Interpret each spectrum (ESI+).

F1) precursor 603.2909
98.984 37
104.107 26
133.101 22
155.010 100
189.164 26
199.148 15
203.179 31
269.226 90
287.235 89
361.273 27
Tentative composition C29H48O11P+. Retention 354 s.
Peak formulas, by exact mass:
98.984: H4O4P+
133.101: C10H13+
155.010: C3H8O5P+
189.164: C14H21+
199.148: C15H19+
203.179: C15H23+
269.226: C20H29+
361.273: C23H37O3+

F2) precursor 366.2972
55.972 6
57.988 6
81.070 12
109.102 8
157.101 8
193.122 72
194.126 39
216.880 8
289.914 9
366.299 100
Composition C20H41NNaO3+; not identified further. This ion alone may not settle the call. Retention 346 s.

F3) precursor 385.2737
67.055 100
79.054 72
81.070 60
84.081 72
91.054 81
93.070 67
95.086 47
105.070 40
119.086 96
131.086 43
By mass alone: 131.086 C10H11+, 119.086 C9H11+, 105.070 C8H9+, 95.086 C7H11+, 93.070 C7H9+, 91.054 C7H7+, 84.081 C5H10N+, 81.070 C6H9+, 79.054 C6H7+, 67.055 C5H7+. Possible markers: 91.054 (benzyl or tropylium), 84.081 (lysine or pipecolate immonium). Retention 356 s.

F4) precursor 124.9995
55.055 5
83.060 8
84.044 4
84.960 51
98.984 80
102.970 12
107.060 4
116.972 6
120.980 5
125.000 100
Reads as inorganic or metal-containing ion. Retention 365 s.

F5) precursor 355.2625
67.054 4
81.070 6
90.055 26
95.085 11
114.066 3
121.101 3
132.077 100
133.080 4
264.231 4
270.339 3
Tentative composition C24H35O2+. This spectrum alone may not be enough to confirm it. Some main peaks are unassigned, so the spectrum may be mixed. Retention 352 s.

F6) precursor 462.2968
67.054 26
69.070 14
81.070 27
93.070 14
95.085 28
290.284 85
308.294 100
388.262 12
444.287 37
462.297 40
Likely the lipid LPE O-18:3 (C23H44NO6P, [M+H]+). Retention 366 s.
Peak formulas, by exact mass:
67.054: C5H7+
69.070: C5H9+
81.070: C6H9+
93.070: C7H9+
95.085: C7H11+
290.284: C20H36N+
308.294: C20H38NO+
388.262: C20H39NO4P+ (C3H6O2 lost)
444.287: C23H43NO5P+ (H2O lost)
462.297: C23H45NO6P+ (precursor)

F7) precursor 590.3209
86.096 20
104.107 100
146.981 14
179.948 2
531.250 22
Tentatively the lipid LPC 22:6 (C30H50NO7P, [M+Na]+). Retention 362 s.
Peak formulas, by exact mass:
86.096: C5H12N+
104.107: C5H14NO+
146.981: C2H5NaO4P+
531.250: C27H41NaO7P+ (C3H9N lost)

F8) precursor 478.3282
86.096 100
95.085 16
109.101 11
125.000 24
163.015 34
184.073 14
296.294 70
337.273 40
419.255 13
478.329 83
Likely the lipid LPC 16:0 (C24H50NO7P, [M+H-H2O]+). Retention 365 s.
Peak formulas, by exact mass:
86.096: C5H12N+
95.085: C7H11+
109.101: C8H13+
125.000: C2H6O4P+
163.015: C5H8O4P+
184.073: C5H15NO4P+
296.294: C19H38NO+
337.273: C21H37O3+
419.255: C21H40O6P+ (C3H9N lost)
478.329: C24H49NO6P+ (precursor)

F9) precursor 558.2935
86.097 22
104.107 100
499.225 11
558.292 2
Tentatively the lipid LPC 18:2 (C26H50NO7P, [M+K]+). Retention 360 s.
Peak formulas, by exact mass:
86.097: C5H12N+
104.107: C5H14NO+
558.292: C26H50KNO7P+ (precursor)

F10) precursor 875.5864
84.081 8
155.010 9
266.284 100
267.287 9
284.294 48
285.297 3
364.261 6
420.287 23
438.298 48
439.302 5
Tentative composition C42H89N2O12P2+. Retention 381 s.
Peak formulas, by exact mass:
84.081: C5H10N+
155.010: C3H8O5P+
266.284: C18H36N+
284.294: C18H38NO+
364.261: C18H39NO4P+
420.287: C21H43NO5P+
438.298: C21H45NO6P+

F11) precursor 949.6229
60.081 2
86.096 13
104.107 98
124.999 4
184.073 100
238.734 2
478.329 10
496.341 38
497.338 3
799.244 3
By mass alone: 104.107 C5H14NO+, 86.096 C5H12N+. Possible markers: 104.107 (choline). Retention 371 s.

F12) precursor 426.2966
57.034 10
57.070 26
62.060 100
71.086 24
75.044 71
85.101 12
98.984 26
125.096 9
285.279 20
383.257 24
Likely the lipid LPE O-15:0 (C20H44NO6P, [M+H]+). Retention 360 s.
Peak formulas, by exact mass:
57.034: C3H5O+
57.070: C4H9+
62.060: C2H8NO+
71.086: C5H11+
75.044: C3H7O2+
85.101: C6H13+
98.984: H4O4P+
125.096: C8H13O+
285.279: C18H37O2+
383.257: C18H40O6P+ (C2H5N lost)

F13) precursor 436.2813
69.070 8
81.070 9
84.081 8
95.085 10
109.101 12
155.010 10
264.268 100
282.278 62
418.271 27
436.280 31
Tentatively the lipid LPE O-16:2 (C21H42NO6P, [M+H]+). Retention 356 s.
Peak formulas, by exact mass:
69.070: C5H9+
81.070: C6H9+
84.081: C5H10N+
95.085: C7H11+
109.101: C8H13+
155.010: C3H8O5P+
264.268: C18H34N+
282.278: C18H36NO+
418.271: C21H41NO5P+ (H2O lost)
436.280: C21H43NO6P+ (precursor)

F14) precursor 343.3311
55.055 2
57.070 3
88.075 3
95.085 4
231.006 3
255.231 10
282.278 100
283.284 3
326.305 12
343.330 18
C20H43N2O2+; most likely C20H42N2O2 as [M+H]+. No structure assigned. Retention 365 s.
Ranked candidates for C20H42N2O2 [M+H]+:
N-[2-(2-hydroxyethylamino)ethyl]hexadecanamide, CCCCCCCCCCCCCCCC(=O)NCCNCCO (30%)
CCCCCCCCCCCCCCCC(=O)N(CCN)CCO (in silico) (9%)
other (61%)
Peak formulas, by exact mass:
255.231: C16H31O2+ (C4H12N2 lost)
282.278: C18H36NO+ (C2H7NO lost)
326.305: C20H40NO2+ (NH3 lost)
343.330: C20H43N2O2+ (precursor)

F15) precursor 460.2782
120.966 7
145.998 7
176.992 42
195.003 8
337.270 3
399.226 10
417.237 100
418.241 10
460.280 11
Tentatively the lipid LPE O-16:1 (C21H44NO6P, [M+Na]+). Retention 381 s.
Peak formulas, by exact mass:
145.998: C2H6NNaO3P+
176.992: C3H7NaO5P+
195.003: C3H9NaO6P+
399.226: C19H37NaO5P+ (C2H7NO lost)
417.237: C19H39NaO6P+ (C2H5N lost)
460.280: C21H44NNaO6P+ (precursor)

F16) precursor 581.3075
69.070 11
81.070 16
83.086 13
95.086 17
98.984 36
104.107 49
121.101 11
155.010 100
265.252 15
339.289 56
Tentatively the lipid LPI 18:1 (C27H51O12P, [M+H-H2O]+). Retention 374 s.
Peak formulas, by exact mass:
69.070: C5H9+
81.070: C6H9+
83.086: C6H11+
95.086: C7H11+
98.984: H4O4P+
121.101: C9H13+
155.010: C3H8O5P+
265.252: C18H33O+
339.289: C21H39O3+

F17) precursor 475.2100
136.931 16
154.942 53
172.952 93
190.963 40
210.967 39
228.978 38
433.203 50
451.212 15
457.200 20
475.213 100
Losses from the precursor: H2O to 457.200. Retention 379 s.

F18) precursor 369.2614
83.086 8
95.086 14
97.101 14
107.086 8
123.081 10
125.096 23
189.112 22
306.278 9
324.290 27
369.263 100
By mass alone: 125.096 C8H13O+, 123.081 C8H11O+, 107.086 C8H11+, 97.101 C7H13+, 95.086 C7H11+, 83.086 C6H11+. Retention 341 s.

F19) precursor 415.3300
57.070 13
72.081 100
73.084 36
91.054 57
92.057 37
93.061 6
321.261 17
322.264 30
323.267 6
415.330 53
By mass alone: 91.054 C7H7+, 72.081 C4H10N+, 57.070 C4H9+. Possible markers: 91.054 (benzyl or tropylium). Formula candidates: C26H43N2O2+ (61% of fragment height). Retention 370 s.

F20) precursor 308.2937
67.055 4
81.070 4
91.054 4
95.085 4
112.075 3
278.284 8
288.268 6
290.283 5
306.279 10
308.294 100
Composition C20H38NO+; not identified further. Retention 346 s.
Peak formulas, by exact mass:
67.055: C5H7+
81.070: C6H9+
91.054: C7H7+
95.085: C7H11+
112.075: C6H10NO+
278.284: C19H36N+ (CH2O lost)
290.283: C20H36N+ (H2O lost)
308.294: C20H38NO+ (precursor)

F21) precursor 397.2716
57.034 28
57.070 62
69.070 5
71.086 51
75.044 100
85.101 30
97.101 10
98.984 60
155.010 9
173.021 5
Tentatively the lipid LPA O-16:0 (C19H41O6P, [M+H]+). Retention 378 s.
Peak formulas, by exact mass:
57.034: C3H5O+
57.070: C4H9+
69.070: C5H9+
71.086: C5H11+
75.044: C3H7O2+
85.101: C6H13+
97.101: C7H13+
98.984: H4O4P+
155.010: C3H8O5P+
173.021: C3H10O6P+

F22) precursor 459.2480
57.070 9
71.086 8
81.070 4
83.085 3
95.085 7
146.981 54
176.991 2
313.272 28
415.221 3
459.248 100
Tentative composition C21H41NaO7P+. Class: Glycerophospholipids. Retention 374 s.
Ranked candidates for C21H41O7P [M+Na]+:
CCCCCCCCCCCCCCCC(=O)OCC(O)COP1(=O)OCCO1 (in silico) (12%)
other (88%)
Peak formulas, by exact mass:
57.070: C4H9+
71.086: C5H11+
81.070: C6H9+
83.085: C6H11+
95.085: C7H11+
146.981: C2H5NaO4P+
176.991: C3H7NaO5P+
313.272: C19H37O3+
415.221: C19H37NaO6P+ (C2H4O lost)
459.248: C21H41NaO7P+ (precursor)

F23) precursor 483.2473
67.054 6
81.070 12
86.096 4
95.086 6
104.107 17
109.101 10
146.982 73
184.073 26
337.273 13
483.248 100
By mass alone: 109.101 C8H13+, 104.107 C5H14NO+, 95.086 C7H11+, 86.096 C5H12N+, 81.070 C6H9+, 67.054 C5H7+. Possible markers: 104.107 (choline). Retention 360 s.

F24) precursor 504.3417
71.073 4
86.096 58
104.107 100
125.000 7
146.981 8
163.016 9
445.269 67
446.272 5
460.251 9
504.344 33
Tentatively the lipid LPC O-16:0 (C24H52NO6P, [M+Na]+). Retention 380 s.
Peak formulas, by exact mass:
86.096: C5H12N+
104.107: C5H14NO+
146.981: C2H5NaO4P+
445.269: C21H43NaO6P+ (C3H9N lost)
504.344: C24H52NNaO6P+ (precursor)

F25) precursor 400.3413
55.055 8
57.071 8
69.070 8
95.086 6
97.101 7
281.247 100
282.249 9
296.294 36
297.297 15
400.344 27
Tentative composition C23H46NO4+. Retention 368 s.
Peak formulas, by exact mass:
55.055: C4H7+
57.071: C4H9+
69.070: C5H9+
95.086: C7H11+
97.101: C7H13+
281.247: C18H33O2+
296.294: C19H38NO+
400.344: C23H46NO4+ (precursor)

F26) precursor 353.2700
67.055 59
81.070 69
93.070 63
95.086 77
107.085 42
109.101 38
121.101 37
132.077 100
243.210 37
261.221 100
C21H37O4+; most likely C21H36O4 as [M+H]+. No structure assigned. Retention 353 s.
Peak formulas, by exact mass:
67.055: C5H7+
81.070: C6H9+
93.070: C7H9+
95.086: C7H11+
107.085: C8H11+
109.101: C8H13+
121.101: C9H13+
243.210: C18H27+
261.221: C18H29O+ (C3H8O3 lost)

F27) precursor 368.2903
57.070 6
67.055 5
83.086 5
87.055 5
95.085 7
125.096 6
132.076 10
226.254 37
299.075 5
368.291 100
Formula candidates: C20H38N3O3+ (92% of fragment height). If right, neutral C20H37N3O3, [M+H]+. Under C20H38N3O3+: main product ions: 226.254 C15H32N+, 132.076 C4H10N3O2+, 125.096 C8H13O+, 95.085 C7H11+, 87.055 C3H7N2O+, 83.086 C6H11+, 67.055 C5H7+, 57.070 C4H9+. Retention 364 s.

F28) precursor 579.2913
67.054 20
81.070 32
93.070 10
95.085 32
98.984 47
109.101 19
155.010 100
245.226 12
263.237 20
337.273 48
Tentative composition C27H48O11P+. Class: Glycerophospholipids. Retention 351 s.
Peak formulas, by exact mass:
67.054: C5H7+
81.070: C6H9+
93.070: C7H9+
95.085: C7H11+
98.984: H4O4P+
109.101: C8H13+
155.010: C3H8O5P+
245.226: C18H29+
263.237: C18H31O+
337.273: C21H37O3+

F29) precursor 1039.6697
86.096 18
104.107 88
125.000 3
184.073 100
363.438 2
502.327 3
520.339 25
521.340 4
Tentative composition C52H101N2O14P2+. Retention 361 s.
Peak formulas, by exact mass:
86.096: C5H12N+
104.107: C5H14NO+
184.073: C5H15NO4P+

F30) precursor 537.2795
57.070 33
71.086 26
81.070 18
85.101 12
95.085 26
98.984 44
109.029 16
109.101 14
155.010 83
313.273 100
Tentative composition C25H46O10P+. This ion alone may not settle the call. Retention 364 s.
Peak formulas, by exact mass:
57.070: C4H9+
71.086: C5H11+
81.070: C6H9+
85.101: C6H13+
95.085: C7H11+
98.984: H4O4P+
109.029: C6H5O2+
109.101: C8H13+
155.010: C3H8O5P+
313.273: C19H37O3+

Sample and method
Species: Homo sapiens
Instrument: Q Exactive
Study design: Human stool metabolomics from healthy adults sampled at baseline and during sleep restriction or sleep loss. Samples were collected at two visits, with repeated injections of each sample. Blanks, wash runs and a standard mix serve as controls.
Material: stool
Treatment: sleep restriction/sleep loss
Time: visit 1
Extract: ethanol-water (9:1)
Method: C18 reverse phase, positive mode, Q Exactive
Dataset: ONR Primary - Stool
Keywords: metabolomics, GNPS, Humans, Sleep
